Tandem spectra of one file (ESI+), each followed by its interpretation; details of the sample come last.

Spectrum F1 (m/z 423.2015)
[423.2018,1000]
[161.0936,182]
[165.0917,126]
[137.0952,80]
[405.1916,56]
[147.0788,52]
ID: Best ion formula, uncertain: C22H31O8+. (p = 0.86). Retention time: 220 s.
Assigned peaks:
- 423.2018 precursor
- 405.1916 C22H29O7+
- 165.0917 C10H13O2+
- 137.0952 C9H13O+

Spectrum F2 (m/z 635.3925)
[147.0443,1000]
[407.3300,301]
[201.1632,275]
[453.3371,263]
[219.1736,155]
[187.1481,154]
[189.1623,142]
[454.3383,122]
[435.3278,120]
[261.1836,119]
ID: [M+H]+ of C39H54O7; a weak lead is CC1(C)CCC2(C(=O)O)CCC3(C)C(=CCC4C5(C)CC(O)C(O)C(C)(COC(=O)C=Cc6ccc(O)cc6)C5CCC43C)C2C1 or something close to it. (p = 0.51). Retention time: 421 s.
Candidates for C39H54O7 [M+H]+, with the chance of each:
- 3-O-Coumaroylarjunolic acid, CC1(C)CCC2(C(=O)O)CCC3(C)C(=CCC4C5(C)CC(O)C(OC(=O)C=Cc6ccc(O)cc6)C(C)(CO)C5CCC43C)C2C1: 7%
- 3-O-trans-p-coumaroyltormentic acid, CC1CCC2(C(=O)O)CCC3(C)C(=CCC4C5(C)CC(O)C(OC(=O)C=Cc6ccc(O)cc6)C(C)(C)C5CCC43C)C2C1(C)O: 5%
- 3-O-Coumaroylasiatic acid, CC1CCC2(C(=O)O)CCC3(C)C(=CCC4C5(C)CC(O)C(OC(=O)C=Cc6ccc(O)cc6)C(C)(CO)C5CCC43C)C2C1C: 4%
- CC1(C)CCC2(C(=O)O)CCC3(C)C(=CCC4C5(C)CC(O)C(O)C(C)(COC(=O)C=Cc6ccc(O)cc6)C5CCC43C)C2C1: 4%
- other: 80%
Assigned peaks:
- 453.3371 C30H45O3+
- 435.3278 C30H43O2+
- 407.3300 C29H43O+
- 261.1836 C17H25O2+
- 219.1736 C15H23O+
- 201.1632 C15H21+
- 187.1481 C14H19+
- 147.0443 C9H7O2+

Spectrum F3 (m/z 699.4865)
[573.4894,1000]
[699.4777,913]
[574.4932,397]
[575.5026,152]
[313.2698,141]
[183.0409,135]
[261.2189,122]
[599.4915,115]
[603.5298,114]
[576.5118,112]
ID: Tentatively the lipid PA 36:4 (C39H69O8P, [M+H]+). What was isolated is the M+2 isotope of that ion. (p = 0.54). Retention time: 573 s.

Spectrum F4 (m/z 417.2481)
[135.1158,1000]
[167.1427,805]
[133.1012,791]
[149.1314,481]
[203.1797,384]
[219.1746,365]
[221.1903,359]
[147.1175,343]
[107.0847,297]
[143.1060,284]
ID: Ion C21H37O8+, likely [M+H]+ of C21H36O8; structure open. (p = 0.81). Retention time: 266 s.
Assigned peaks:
- 221.1903 C15H25O+
- 219.1746 C15H23O+
- 203.1797 C15H23+
- 167.1427 C11H19O+
- 149.1314 C11H17+
- 147.1175 C11H15+
- 143.1060 C8H15O2+
- 135.1158 C10H15+
- 133.1012 C10H13+
- 107.0847 C8H11+

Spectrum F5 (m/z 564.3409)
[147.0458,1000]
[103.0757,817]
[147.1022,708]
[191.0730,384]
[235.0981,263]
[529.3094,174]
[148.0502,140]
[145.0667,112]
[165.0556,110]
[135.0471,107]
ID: Best ion formula, uncertain: C24H54NO11S+. (p = 0.86). Retention time: 253 s.
Assigned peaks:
- 191.0730 C8H15O3S+
- 147.1022 C7H15O3+
- 135.0471 C5H11O2S+
- 103.0757 C5H11O2+

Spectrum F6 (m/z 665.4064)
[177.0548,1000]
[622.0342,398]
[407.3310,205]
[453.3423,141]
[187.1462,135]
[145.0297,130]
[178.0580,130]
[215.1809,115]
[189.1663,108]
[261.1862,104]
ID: Best ion formula, uncertain: C40H57O8+. A better scan would help confirm this. Retention time: 431 s.

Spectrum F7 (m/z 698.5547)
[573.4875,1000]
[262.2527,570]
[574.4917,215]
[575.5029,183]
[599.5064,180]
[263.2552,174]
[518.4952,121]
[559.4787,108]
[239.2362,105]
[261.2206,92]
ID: Tentatively the lipid HexCer 34:2;O2 (C40H75NO8, [M+H]+). (p = 0.51). Retention time: 614 s.
Assigned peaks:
- 575.5029 C37H67O4+
- 573.4875 C37H65O4+
- 518.4952 C34H64NO2+
- 262.2527 C18H32N+
- 261.2206 C18H29O+
- 239.2362 C16H31O+

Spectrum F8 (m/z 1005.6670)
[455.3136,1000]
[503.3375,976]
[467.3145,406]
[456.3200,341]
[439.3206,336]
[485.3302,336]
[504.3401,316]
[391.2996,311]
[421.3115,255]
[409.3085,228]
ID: Best ion formula, uncertain: C60H93O12+. (p = 0.54). Retention time: 358 s.
Assigned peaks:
- 503.3375 C30H47O6+
- 485.3302 C23H49O10+
- 467.3145 C30H43O4+
- 455.3136 C29H43O4+
- 439.3206 C29H43O3+
- 421.3115 C29H41O2+
- 409.3085 C28H41O2+
- 391.2996 C28H39O+

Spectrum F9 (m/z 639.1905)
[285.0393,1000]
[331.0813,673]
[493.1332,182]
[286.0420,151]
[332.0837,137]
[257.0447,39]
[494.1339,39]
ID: [M+H]+ of C29H34O16; probably Ombuoside, COc1cc(O)c2c(=O)c(OC3OC(COC4OC(C)C(O)C(O)C4O)C(O)C(O)C3O)c(-c3ccc(OC)c(O)c3)oc2c1 or a near isomer. Likely class: Flavonoids. (p = 0.78). Retention time: 233 s.
Assigned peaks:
- 493.1332 C23H25O12+
- 331.0813 C17H15O7+
- 285.0393 C15H9O6+

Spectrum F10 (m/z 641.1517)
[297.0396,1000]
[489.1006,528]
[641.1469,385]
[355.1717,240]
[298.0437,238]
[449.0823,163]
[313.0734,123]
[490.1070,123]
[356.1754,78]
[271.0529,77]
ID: Best ion formula, uncertain: C31H29O15+. (p = 0.82). Retention time: 216 s.
Assigned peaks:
- 641.1469 precursor
- 489.1006 C23H21O12+
- 297.0396 C16H9O6+

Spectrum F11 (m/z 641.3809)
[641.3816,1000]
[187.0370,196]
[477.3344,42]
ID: Best ion formula, uncertain: C39H54NaO6+. (p = 0.76). Retention time: 481 s.
Assigned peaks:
- 641.3816 precursor
- 187.0370 C9H8NaO3+

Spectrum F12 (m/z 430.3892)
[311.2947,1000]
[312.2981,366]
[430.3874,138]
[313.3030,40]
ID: [M]+ of C25H52NO4; a weak lead is bis(2-hydroxyethyl)-methyl-(2-octadecanoyloxyethyl)azanium, CCCCCCCCCCCCCCCCCC(=O)OCC[N+](C)(CCO)CCO or something close to it. (p = 0.62). Retention time: 480 s.
Candidates, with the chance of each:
- bis(2-hydroxyethyl)-methyl-(2-octadecanoyloxyethyl)azanium, CCCCCCCCCCCCCCCCCC(=O)OCC[N+](C)(CCO)CCO as [M]+: 62%
- 2-(2-prop-2-enoxyethoxy)ethyl octadecanoate, C=CCOCCOCCOC(=O)CCCCCCCCCCCCCCCCC as [M+NH4]+: 4%
- 2-[2-[2-(methylamino)ethoxy]ethoxy]ethyl octadecanoate, CCCCCCCCCCCCCCCCCC(=O)OCCOCCOCCNC as [M+H]+: 3%
- other: 31%
Assigned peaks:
- 430.3874 precursor
- 311.2947 C20H39O2+

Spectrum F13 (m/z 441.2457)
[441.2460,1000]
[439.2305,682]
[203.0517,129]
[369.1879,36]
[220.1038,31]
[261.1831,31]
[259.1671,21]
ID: Ion C21H38NaO8+, likely [M+Na]+ of C21H38O8; structure open. Retention time: 265 s.

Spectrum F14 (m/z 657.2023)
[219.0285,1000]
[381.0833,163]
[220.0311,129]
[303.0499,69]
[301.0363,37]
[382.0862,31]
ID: Ion C29H37O17+, likely [M+H]+ of C29H36O17; structure open. (p = 0.87). Retention time: 231 s.
Assigned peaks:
- 381.0833 C17H17O10+
- 303.0499 C15H11O7+
- 219.0285 C11H7O5+

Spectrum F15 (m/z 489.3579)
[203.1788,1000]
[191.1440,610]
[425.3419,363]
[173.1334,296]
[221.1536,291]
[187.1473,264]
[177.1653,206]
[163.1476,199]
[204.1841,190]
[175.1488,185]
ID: [M+H]+ of C30H48O5; a weak lead is bayogenin, CC1(C)CCC2(C(=O)O)CCC3(C)C(=CCC4C5(C)CC(O)C(O)C(C)(CO)C5CCC43C)C2C1 or something close to it. (p = 0.59). Retention time: 376 s.
Candidates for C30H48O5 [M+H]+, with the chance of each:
- bayogenin, CC1(C)CCC2(C(=O)O)CCC3(C)C(=CCC4C5(C)CC(O)C(O)C(C)(CO)C5CCC43C)C2C1: 33%
- Asiatic Acid, CC1CCC2(C(=O)O)CCC3(C)C(=CCC4C5(C)CC(O)C(O)C(C)(CO)C5CCC43C)C2C1C: 21%
- CC1CCC2(C(=O)O)CCC3(C)C(=CCC4C5(CO)CC(O)C(O)C(C)(C)C5CCC43C)C2C1C: 3%
- other: 43%
Assigned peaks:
- 425.3419 C29H45O2+
- 221.1536 C14H21O2+
- 203.1788 C15H23+
- 187.1473 C14H19+
- 175.1488 C13H19+
- 163.1476 C12H19+

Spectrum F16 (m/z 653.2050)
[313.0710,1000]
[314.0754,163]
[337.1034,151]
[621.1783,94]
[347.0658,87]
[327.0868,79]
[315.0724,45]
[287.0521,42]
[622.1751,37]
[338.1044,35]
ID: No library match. Formula: undetermined. Retention time: 216 s.

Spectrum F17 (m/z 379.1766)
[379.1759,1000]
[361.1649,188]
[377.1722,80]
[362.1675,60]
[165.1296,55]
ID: Best ion formula, uncertain: C21H23N4O3+. Retention time: 211 s.

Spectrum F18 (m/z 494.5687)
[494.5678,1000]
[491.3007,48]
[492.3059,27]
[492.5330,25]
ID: Best ion formula, uncertain: C34H72N+. A better scan would help confirm this. Retention time: 769 s.

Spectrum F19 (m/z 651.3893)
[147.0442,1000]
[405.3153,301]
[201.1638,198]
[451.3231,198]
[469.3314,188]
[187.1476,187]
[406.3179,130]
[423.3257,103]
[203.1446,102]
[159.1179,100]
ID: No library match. Formula: undetermined. Retention time: 387 s.

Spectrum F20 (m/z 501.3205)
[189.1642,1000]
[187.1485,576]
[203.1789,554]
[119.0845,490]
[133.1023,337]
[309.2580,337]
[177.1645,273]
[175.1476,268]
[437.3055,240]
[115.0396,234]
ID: Ion C30H45O6+, likely [M+H]+ of C30H44O6; structure open. (p = 0.75). Retention time: 335 s.
Assigned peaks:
- 437.3055 C29H41O3+
- 309.2580 C23H33+
- 203.1789 C15H23+
- 189.1642 C14H21+
- 187.1485 C14H19+
- 177.1645 C13H21+
- 175.1476 C13H19+
- 119.0845 C9H11+
- 115.0396 C5H7O3+

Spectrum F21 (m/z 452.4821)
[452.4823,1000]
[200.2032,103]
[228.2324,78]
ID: Ion formula C30H62NO+; adduct and structure open. A better scan would help confirm this. Retention time: 731 s.

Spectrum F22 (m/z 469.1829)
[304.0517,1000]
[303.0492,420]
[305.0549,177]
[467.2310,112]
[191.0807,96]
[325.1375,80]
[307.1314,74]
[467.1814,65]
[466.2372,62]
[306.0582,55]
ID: Best ion formula, uncertain: C21H29N2O10+. A better scan would help confirm this. Retention time: 229 s.

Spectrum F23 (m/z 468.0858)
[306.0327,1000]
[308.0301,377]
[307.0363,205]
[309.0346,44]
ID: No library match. Ranked ion formulas (unconfirmed): C22H18N3O7S+ 0.20. Mass differences fit C6H10O5 to 306.0327. Retention time: 214 s.

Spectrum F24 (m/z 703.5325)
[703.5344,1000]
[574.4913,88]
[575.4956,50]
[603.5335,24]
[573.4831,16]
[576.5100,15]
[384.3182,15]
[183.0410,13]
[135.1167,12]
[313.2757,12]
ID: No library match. Formula: undetermined. Mass differences fit C5H7NO3 to 574.4913. Small ions: 135.1167 C10H15+. Retention time: 587 s.

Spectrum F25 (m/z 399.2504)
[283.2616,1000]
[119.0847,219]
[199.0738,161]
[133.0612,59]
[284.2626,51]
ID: Best ion formula, uncertain: C23H36NaO4+. Retention time: 441 s.

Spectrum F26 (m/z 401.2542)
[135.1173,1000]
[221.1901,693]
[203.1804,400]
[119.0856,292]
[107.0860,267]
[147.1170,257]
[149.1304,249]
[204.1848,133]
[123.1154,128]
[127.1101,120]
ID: Ion C21H37O7+, likely [M+H]+ of C21H36O7; structure open. (p = 0.72). Retention time: 272 s.
Assigned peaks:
- 221.1901 C15H25O+
- 147.1170 C11H15+
- 135.1173 C10H15+
- 119.0856 C9H11+
- 107.0860 C8H11+

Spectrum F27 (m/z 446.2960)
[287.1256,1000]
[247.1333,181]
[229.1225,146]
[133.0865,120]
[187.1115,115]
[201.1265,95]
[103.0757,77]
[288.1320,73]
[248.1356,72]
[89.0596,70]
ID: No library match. Formula: undetermined. Small ions: 133.0865 C6H13O3+, 103.0757 C5H11O2+, 89.0596 C4H9O2+. Retention time: 229 s.

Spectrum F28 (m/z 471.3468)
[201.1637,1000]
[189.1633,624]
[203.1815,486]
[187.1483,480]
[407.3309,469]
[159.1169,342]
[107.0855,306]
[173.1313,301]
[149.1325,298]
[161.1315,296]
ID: Ion C30H47O4+, likely [M+H]+ of C30H46O4; structure open. Likely class: Prenol lipids. (p = 0.79). Retention time: 374 s.
Candidates, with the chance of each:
- CC1(C)CCC2(C(=O)O)CCC3(C)C(=CCC4C5(C)CCC(=O)C(C)(CO)C5CCC43C)C2C1 as [M+H]+: 6%
- C=C(C)C1CCC2(C(=O)O)CCC3(C)C(CCC4C5(C)CCC(=O)C(C)(C)C5C(O)CC43C)C12 as [M+H]+: 6%
- Asiatic Acid, CC1CCC2(C(=O)O)CCC3(C)C(=CCC4C5(C)CC(O)C(O)C(C)(CO)C5CCC43C)C2C1C as [M+H-H2O]+: 3%
- other: 85%
Assigned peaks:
- 407.3309 C29H43O+
- 201.1637 C15H21+
- 189.1633 C14H21+
- 187.1483 C14H19+
- 161.1315 C12H17+
- 159.1169 C12H15+
- 149.1325 C11H17+
- 107.0855 C8H11+

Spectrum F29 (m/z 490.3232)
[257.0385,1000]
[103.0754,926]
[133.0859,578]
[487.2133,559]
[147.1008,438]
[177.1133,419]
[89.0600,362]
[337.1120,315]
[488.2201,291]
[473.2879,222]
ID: Best ion formula, uncertain: C21H48NO11+. Retention time: 236 s.

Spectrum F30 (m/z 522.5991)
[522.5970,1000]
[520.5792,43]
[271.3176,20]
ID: Ion formula C36H76N+; adduct and structure open. A better scan would help confirm this. Retention time: 625 s.

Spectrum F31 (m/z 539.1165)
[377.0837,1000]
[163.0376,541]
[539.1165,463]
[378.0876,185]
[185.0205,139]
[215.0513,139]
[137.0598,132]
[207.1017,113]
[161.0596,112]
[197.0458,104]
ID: [M+Na]+ of C25H24O12; probably Isochlorogenic acid A, O=C(C=Cc1ccc(O)c(O)c1)OC1CC(O)(C(=O)O)CC(OC(=O)C=Cc2ccc(O)c(O)c2)C1O or a near isomer. (p = 0.90). Retention time: 241 s.
Candidates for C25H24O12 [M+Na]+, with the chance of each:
- Isochlorogenic acid A, O=C(C=Cc1ccc(O)c(O)c1)OC1CC(O)(C(=O)O)CC(OC(=O)C=Cc2ccc(O)c(O)c2)C1O: 35%
- 3,4-di-O-caffeoylquinic acid, O=C(C=Cc1ccc(O)c(O)c1)OC1CC(O)(C(=O)O)CC(O)C1OC(=O)C=Cc1ccc(O)c(O)c1: 10%
- Cynarin, O=C(C=Cc1ccc(O)c(O)c1)OC1CC(OC(=O)C=Cc2ccc(O)c(O)c2)(C(=O)O)CC(O)C1O: 8%
- 1,4-Dicaffeoylquinic acid, O=C(C=Cc1ccc(O)c(O)c1)OC1C(O)CC(OC(=O)C=Cc2ccc(O)c(O)c2)(C(=O)O)CC1O: 4%
- other: 43%
Assigned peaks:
- 539.1165 precursor
- 377.0837 C16H18NaO9+
- 215.0513 C7H12NaO6+
- 207.1017 C12H15O3+
- 185.0205 C9H6NaO3+
- 161.0596 C10H9O2+
- 137.0598 C8H9O2+

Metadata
Source given for the study: food metagenome
Instrument: maXis
Preparation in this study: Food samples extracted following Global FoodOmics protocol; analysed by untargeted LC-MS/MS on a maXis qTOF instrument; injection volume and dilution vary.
Material: orchard view cherry
Method: dilution 1x
Project: GFOP - subsets - Qemistree
Repository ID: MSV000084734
